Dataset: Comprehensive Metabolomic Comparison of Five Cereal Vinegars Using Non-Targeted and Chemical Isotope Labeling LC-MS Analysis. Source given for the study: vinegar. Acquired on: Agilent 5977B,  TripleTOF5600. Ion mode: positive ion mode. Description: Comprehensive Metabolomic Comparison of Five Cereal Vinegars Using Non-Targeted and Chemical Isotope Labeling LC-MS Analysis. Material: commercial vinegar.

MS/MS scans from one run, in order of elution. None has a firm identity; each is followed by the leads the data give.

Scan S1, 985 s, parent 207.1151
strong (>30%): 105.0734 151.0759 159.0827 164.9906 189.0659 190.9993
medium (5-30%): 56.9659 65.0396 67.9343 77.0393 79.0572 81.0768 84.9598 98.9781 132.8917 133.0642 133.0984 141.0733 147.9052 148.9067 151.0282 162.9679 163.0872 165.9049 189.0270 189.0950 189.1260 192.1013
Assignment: By mass alone: 77.0393 C6H5+.

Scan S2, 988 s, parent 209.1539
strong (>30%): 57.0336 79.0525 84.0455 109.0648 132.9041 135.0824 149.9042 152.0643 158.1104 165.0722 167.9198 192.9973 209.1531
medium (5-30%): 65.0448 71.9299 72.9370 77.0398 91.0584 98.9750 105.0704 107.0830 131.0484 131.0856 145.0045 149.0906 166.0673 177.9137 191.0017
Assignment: By mass alone: 105.0704 C8H9+, 57.0336 C3H5O+.

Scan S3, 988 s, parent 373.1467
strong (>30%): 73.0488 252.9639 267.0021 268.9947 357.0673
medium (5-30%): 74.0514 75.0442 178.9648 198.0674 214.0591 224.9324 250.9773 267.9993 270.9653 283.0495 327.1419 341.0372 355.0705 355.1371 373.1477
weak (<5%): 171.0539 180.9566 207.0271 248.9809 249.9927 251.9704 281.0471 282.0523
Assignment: Neutral losses: H2O to 355.1371. By mass alone: 75.0442 C3H7O2+.

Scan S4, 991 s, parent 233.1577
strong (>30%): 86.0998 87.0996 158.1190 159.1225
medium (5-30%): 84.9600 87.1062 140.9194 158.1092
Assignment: Neutral losses: C6H10O4 to 87.0996. Tentative composition C11H22NO4+. The selected precursor is its M+1 isotope peak.

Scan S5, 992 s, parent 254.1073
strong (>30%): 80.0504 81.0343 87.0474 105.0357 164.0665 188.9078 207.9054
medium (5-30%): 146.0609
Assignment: By mass alone: 81.0343 C5H5O+, 80.0504 C5H6N+.

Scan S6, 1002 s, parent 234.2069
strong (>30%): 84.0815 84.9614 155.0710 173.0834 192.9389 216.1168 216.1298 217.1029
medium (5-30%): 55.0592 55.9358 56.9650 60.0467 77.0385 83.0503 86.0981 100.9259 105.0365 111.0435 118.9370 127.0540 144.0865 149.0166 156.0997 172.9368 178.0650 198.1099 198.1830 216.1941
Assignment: Tentative composition C12H28NO3+. The call may need more than this one scan. Some main peaks are unassigned, so the spectrum may be mixed.

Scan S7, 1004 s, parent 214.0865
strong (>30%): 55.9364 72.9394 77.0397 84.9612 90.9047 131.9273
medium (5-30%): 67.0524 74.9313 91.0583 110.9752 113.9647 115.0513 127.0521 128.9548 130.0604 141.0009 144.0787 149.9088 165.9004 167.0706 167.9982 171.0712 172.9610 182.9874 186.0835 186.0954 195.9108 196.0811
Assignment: Tentative composition C13H12NO2+. The call may need more than this one scan. Some main peaks are unassigned, so the spectrum may be mixed.

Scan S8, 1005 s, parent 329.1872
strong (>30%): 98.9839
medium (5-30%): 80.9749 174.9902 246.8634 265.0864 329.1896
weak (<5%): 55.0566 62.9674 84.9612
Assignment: Candidate ion formulas, none certain: C17H30O4P+, score 0.10.
